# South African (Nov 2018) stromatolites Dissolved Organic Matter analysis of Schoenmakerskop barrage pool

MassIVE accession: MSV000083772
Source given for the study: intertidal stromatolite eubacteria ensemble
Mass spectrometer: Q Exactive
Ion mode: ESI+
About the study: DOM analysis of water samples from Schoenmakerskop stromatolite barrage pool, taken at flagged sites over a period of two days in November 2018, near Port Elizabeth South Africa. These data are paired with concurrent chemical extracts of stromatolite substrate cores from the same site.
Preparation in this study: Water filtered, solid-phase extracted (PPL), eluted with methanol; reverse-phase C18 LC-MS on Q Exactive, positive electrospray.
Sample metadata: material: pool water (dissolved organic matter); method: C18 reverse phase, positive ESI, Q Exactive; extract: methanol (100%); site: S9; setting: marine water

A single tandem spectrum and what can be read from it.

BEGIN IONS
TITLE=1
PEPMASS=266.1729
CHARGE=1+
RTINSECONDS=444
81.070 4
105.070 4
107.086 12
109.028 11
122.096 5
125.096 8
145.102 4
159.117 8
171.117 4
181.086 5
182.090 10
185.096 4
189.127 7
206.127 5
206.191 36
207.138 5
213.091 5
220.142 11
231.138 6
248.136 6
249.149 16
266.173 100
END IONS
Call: Ion formula C13H25NNaO3+; adduct and structure open. This ion alone may not settle the call.
